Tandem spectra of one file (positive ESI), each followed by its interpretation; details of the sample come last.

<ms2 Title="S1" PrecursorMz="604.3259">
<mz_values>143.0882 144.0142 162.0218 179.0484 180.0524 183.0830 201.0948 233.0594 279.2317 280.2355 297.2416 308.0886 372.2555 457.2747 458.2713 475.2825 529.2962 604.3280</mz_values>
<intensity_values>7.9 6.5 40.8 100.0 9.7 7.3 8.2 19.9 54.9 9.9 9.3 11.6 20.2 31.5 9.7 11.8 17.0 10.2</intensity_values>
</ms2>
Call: Ion C28H50N3O9S+, likely [M+H]+ of C28H49N3O9S; structure open. Class: Carboxylic acids and derivatives. (p = 0.84). RT 5.5 min.
Chance of each structure for C28H49N3O9S [M+H]+: CCCCCCCC(=O)CC(CCCCCCCC(=O)O)SCC(NC(=O)CCC(N)C(=O)O)C(=O)NCC(=O)O (in silico): 0.07; CCCCCCCC(CC(=O)CCCCCCCC(=O)O)SCC(NC(=O)CCC(N)C(=O)O)C(=O)NCC(=O)O (in silico): 0.04; not listed: 0.89
Peaks: 143.0882: C8H15S+; 144.0142: CH6NO7+; 162.0218: C5H8NO3S+; 183.0830: C10H15OS+; 201.0948: C10H17O2S+; 279.2317: C18H31O2+; 297.2416: C18H33O3+; 372.2555: C20H38NO3S+; 457.2747: C26H39N3O2S+•; 458.2713: C27H40NO3S+; 475.2825: C23H43N2O6S+; 604.3280: precursor

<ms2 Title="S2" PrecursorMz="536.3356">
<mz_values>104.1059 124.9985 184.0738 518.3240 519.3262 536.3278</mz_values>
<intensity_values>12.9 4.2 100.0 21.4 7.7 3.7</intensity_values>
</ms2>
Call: Ion C26H51NO8P+, likely [M+H]+ of C26H50NO8P; structure open. Class: Glycerophospholipids. (p = 0.80). RT 5.8 min.
Peaks: 184.0738: C5H15NO4P+; 518.3240: C26H49NO7P+ (H2O lost)

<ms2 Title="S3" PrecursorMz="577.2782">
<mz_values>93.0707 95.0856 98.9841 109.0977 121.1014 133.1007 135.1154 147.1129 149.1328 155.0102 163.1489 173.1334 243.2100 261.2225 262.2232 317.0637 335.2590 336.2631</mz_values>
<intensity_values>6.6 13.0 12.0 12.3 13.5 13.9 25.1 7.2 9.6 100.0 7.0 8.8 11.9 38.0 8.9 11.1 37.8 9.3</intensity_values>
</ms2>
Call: Ion formula probably C27H46O11P+. (p = 0.78). RT 6.2 min.
Peaks: 93.0707: C7H9+; 95.0856: C7H11+; 98.9841: H4O4P+; 121.1014: C9H13+; 133.1007: C10H13+; 149.1328: C11H17+; 155.0102: C3H8O5P+; 163.1489: C12H19+; 243.2100: C18H27+; 317.0637: C9H18O10P+; 335.2590: C21H35O3+

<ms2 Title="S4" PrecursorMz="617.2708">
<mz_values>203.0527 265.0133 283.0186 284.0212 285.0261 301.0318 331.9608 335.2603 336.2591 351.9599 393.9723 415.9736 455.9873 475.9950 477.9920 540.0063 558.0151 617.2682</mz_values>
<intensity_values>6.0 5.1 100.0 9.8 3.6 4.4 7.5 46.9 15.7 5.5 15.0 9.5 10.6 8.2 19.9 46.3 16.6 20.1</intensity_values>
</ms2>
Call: Ion C27H47NaO12P+, likely [M+Na]+ of C27H47O12P; structure open. RT 6.2 min.

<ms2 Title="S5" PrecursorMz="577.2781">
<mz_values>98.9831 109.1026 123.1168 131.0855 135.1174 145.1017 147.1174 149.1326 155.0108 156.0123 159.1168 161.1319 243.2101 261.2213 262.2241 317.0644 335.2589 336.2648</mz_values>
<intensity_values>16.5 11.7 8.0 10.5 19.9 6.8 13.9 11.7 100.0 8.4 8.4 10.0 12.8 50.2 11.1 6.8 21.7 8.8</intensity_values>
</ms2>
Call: Ion formula probably C27H46O11P+. (p = 0.78). RT 6.4 min.
Peaks: 98.9831: H4O4P+; 123.1168: C9H15+; 131.0855: C10H11+; 135.1174: C10H15+; 145.1017: C11H13+; 147.1174: C11H15+; 149.1326: C11H17+; 155.0108: C3H8O5P+; 159.1168: C12H15+; 161.1319: C12H17+; 243.2101: C18H27+; 261.2213: C18H29O+; 317.0644: C16H13O7+; 335.2589: C21H35O3+

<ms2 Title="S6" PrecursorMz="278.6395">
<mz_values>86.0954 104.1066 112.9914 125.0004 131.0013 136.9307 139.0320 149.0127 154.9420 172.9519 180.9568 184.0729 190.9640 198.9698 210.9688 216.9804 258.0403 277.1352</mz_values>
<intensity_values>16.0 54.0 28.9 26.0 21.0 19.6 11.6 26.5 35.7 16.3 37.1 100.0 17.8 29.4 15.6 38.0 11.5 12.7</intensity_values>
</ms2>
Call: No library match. No formula scored well. RT 6.5 min.

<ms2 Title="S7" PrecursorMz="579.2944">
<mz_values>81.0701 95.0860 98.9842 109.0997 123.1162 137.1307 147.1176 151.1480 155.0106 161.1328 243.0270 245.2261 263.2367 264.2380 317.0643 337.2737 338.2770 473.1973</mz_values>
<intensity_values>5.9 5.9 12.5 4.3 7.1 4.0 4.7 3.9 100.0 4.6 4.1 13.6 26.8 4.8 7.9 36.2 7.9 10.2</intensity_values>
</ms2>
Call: Ion formula probably C27H48O11P+. Class: Glycerophospholipids. (p = 0.80). RT 6.6 min.
Peaks: 81.0701: C6H9+; 95.0860: C7H11+; 98.9842: H4O4P+; 123.1162: C9H15+; 147.1176: C11H15+; 155.0106: C3H8O5P+; 161.1328: C12H17+; 243.0270: C6H12O8P+; 245.2261: C18H29+; 263.2367: C18H31O+; 317.0643: C16H13O7+; 337.2737: C21H37O3+

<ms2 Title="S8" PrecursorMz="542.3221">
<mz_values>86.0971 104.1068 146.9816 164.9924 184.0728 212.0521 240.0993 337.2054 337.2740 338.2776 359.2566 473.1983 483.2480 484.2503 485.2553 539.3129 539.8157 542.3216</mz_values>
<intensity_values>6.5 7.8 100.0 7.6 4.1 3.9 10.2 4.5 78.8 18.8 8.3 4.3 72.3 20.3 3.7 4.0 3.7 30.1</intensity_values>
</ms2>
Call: Ion C26H50NNaO7P+, likely [M+Na]+ of C26H50NO7P; structure open. Class: Glycerophospholipids. (p = 0.99). RT 6.7 min.
Peaks: 86.0971: C5H12N+; 104.1068: C5H14NO+; 146.9816: C2H5NaO4P+; 164.9924: C2H7NaO5P+; 337.2740: C21H37O3+; 483.2480: C23H41NaO7P+ (C3H9N lost)

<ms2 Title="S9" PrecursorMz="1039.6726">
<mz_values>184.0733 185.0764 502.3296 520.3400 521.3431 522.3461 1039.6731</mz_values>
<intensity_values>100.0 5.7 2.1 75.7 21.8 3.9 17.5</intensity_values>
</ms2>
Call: Ion formula probably C52H101N2O14P2+. Class: Glycerophospholipids. (p = 0.78). RT 6.7 min.
Peaks: 184.0733: C5H15NO4P+; 1039.6731: precursor

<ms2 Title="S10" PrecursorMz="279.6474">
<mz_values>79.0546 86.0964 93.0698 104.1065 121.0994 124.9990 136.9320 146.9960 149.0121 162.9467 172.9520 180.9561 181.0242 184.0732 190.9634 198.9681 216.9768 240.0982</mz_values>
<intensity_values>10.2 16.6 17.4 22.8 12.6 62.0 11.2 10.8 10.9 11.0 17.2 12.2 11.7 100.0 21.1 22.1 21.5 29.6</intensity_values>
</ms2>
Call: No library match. No formula scored well. Low-mass fragments fit 79.0546 C6H7+. RT 6.8 min.

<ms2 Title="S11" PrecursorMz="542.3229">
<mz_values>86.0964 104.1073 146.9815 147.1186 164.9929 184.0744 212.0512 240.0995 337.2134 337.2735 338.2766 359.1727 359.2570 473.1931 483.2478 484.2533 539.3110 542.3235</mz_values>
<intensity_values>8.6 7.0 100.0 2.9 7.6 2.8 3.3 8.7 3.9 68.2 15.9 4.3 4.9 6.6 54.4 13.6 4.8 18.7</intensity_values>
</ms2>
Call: Ion C26H50NNaO7P+, likely [M+Na]+ of C26H50NO7P; structure open. Class: Glycerophospholipids. (p = 0.99). RT 6.8 min.
Peaks: 86.0964: C5H12N+; 104.1073: C5H14NO+; 146.9815: C2H5NaO4P+; 164.9929: C2H7NaO5P+; 337.2735: C21H37O3+; 359.2570: C23H35O3+; 483.2478: C23H41NaO7P+ (C3H9N lost); 542.3235: precursor

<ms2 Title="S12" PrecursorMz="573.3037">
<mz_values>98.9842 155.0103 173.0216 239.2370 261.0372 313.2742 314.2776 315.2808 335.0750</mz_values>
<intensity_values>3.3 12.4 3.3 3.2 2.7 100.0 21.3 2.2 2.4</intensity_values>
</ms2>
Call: Likely the lipid LPI 16:0 (C25H49O12P, [M+H]+). (p = 0.90). RT 6.8 min.
Peaks: 155.0103: C3H8O5P+; 313.2742: C19H37O3+

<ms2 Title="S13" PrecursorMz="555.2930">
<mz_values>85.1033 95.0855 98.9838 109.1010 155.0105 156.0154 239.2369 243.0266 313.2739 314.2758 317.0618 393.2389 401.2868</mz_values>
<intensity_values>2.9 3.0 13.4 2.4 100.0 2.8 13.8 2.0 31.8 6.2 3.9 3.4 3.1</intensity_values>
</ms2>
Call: Likely the lipid LPI 16:0 (C25H49O12P, [M+H-H2O]+). (p = 0.73). RT 6.8 min.
Peaks: 98.9838: H4O4P+; 155.0105: C3H8O5P+; 239.2369: C16H31O+; 313.2739: C19H37O3+

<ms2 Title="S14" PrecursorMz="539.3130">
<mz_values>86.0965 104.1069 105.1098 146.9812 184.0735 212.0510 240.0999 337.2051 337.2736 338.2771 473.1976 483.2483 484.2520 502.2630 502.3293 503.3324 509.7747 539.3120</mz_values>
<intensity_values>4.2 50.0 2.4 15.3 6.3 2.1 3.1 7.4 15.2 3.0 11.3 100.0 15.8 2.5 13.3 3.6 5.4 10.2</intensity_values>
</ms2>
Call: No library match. No formula scored well. Losses from the precursor: C4H8 to 483.2483. Low-mass fragments fit 104.1069 C5H14NO+. Possible markers: 104.1069 (choline). RT 6.8 min.

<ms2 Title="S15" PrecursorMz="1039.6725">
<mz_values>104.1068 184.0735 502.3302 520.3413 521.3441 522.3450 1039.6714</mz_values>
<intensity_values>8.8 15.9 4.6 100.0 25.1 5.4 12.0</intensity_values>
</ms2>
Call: Ion formula probably C52H101N2O14P2+. Some main peaks are unassigned, so the spectrum may be mixed. RT 6.9 min.

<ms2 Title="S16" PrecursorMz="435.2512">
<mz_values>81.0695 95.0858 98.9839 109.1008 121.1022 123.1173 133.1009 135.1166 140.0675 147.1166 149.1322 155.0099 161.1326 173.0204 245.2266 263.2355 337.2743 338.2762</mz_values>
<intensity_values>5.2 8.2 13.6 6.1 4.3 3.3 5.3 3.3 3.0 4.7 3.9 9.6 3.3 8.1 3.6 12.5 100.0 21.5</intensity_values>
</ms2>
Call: A weak lead: LPA 18:2, C21H39O7P, [M+H]+. (p = 0.58). RT 7.1 min.
Peaks: 81.0695: C6H9+; 95.0858: C7H11+; 98.9839: H4O4P+; 109.1008: C8H13+; 133.1009: C10H13+; 147.1166: C11H15+; 155.0099: C3H8O5P+; 173.0204: C3H10O6P+; 337.2743: C21H37O3+ (H3PO4 lost)

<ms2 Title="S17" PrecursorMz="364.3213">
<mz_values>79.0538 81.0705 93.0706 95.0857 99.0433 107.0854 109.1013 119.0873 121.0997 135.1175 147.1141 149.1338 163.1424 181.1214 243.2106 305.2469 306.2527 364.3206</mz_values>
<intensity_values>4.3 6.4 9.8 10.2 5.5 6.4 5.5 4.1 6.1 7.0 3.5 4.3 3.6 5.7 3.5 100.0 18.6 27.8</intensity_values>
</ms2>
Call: Ion C23H42NO2+, likely [M]+ of C23H42NO2; structure open. Class: Organonitrogen compounds. (p = 0.84). RT 7.1 min.
Peaks: 79.0538: C6H7+; 81.0705: C6H9+; 93.0706: C7H9+; 95.0857: C7H11+; 99.0433: C5H7O2+; 107.0854: C8H11+; 109.1013: C8H13+; 135.1175: C10H15+; 181.1214: C11H17O2+; 305.2469: C20H33O2+ (C3H9N lost); 364.3206: precursor

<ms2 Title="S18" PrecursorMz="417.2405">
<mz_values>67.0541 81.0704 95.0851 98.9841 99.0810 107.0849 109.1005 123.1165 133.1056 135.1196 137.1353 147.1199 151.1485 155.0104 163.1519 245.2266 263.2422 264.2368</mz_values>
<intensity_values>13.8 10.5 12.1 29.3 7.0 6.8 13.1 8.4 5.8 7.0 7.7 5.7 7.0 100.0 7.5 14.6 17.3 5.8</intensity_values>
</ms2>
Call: Ion formula probably C21H38O6P+. (p = 0.64). RT 7.2 min.
Chance of each structure for C21H37O6P [M+H]+: CPA(18:2(9Z,12Z)/0:0), CCCCCC=CCC=CCCCCCCCC(=O)OCC1COP(=O)(O)O1: 0.43; not listed: 0.57
Peaks: 67.0541: C5H7+; 81.0704: C6H9+; 95.0851: C7H11+; 98.9841: H4O4P+; 99.0810: C6H11O+; 107.0849: C8H11+; 109.1005: C8H13+; 123.1165: C9H15+; 151.1485: C11H19+; 155.0104: C3H8O5P+; 245.2266: C18H29+

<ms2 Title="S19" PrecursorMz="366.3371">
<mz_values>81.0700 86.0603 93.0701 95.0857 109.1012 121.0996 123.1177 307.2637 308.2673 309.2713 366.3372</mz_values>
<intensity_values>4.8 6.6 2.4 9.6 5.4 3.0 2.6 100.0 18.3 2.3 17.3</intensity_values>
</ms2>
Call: Ion C23H44NO2+, likely [M]+ of C23H44NO2; structure open. (p = 0.89). RT 7.5 min.
Peaks: 81.0700: C6H9+; 86.0603: C4H8NO+; 95.0857: C7H11+; 109.1012: C8H13+; 307.2637: C20H35O2+ (C3H9N lost); 366.3372: precursor

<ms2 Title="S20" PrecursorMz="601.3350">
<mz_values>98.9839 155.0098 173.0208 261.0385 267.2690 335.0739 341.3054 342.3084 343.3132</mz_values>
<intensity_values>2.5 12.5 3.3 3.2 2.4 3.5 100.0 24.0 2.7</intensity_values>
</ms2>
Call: Likely the lipid LPI 18:0 (C27H53O12P, [M+H]+). (p = 0.78). RT 7.5 min.
Peaks: 155.0098: C3H8O5P+; 341.3054: C21H41O3+

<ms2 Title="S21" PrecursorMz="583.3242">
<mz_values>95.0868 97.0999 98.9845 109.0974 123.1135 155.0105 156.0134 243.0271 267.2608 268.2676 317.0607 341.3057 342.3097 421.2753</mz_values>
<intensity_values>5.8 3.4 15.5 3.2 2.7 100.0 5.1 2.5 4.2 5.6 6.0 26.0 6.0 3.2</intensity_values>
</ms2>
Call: Likely the lipid LPI 18:0 (C27H53O12P, [M+H-H2O]+). (p = 0.76). RT 7.5 min.
Peaks: 98.9845: H4O4P+; 155.0105: C3H8O5P+; 341.3057: C21H41O3+

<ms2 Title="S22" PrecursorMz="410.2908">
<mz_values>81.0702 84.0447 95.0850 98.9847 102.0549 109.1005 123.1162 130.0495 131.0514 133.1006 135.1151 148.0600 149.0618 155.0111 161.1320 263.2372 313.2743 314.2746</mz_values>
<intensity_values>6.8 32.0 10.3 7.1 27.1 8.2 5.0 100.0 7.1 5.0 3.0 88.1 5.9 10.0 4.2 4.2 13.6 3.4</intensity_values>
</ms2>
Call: Ion C23H40NO5+, likely [M+H]+ of C23H39NO5; structure open. Class: Carboxylic acids and derivatives. (p = 0.97). RT 7.5 min.
Peaks: 81.0702: C6H9+; 84.0447: C4H6NO+; 95.0850: C7H11+; 102.0549: C4H8NO2+; 109.1005: C8H13+; 123.1162: C9H15+; 130.0495: C5H8NO3+; 133.1006: C10H13+; 148.0600: C5H10NO4+; 161.1320: C12H17+; 263.2372: C18H31O+; 313.2743: C19H37O3+ (C4H3NO2 lost)

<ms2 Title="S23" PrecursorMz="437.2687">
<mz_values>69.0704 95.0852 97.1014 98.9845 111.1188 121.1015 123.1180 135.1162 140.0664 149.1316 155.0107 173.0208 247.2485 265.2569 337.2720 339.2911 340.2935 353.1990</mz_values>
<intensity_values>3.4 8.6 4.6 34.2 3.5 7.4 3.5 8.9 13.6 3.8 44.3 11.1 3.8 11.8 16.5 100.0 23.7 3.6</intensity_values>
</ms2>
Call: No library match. No formula scored well. Losses from the precursor: H3PO4 to 339.2911. Low-mass fragments fit 135.1162 C10H15+, 121.1015 C9H13+, 95.0852 C7H11+. RT 7.6 min.

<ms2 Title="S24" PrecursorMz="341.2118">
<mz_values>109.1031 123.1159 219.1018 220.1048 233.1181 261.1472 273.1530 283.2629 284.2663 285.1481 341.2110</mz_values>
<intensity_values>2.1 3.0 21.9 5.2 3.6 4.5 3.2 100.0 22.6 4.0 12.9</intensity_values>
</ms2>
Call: Ion formula probably C22H29O3+. Some main peaks are unassigned, so the spectrum may be mixed. RT 7.7 min.

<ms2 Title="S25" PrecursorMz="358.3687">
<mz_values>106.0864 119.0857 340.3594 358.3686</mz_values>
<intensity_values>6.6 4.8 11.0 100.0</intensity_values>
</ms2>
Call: Ion formula probably C22H48NO2+. RT 8.0 min.

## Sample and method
Source given for the study: food metagenome
Acquired on: maXis
Preparation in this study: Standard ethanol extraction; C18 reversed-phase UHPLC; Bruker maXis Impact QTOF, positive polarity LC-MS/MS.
Sample metadata: extract: ethanol; method: C18 RP-UHPLC, positive mode, maXis Impact; material: hemp seed
Dataset: GFOP - Food - Plate11 grain nut
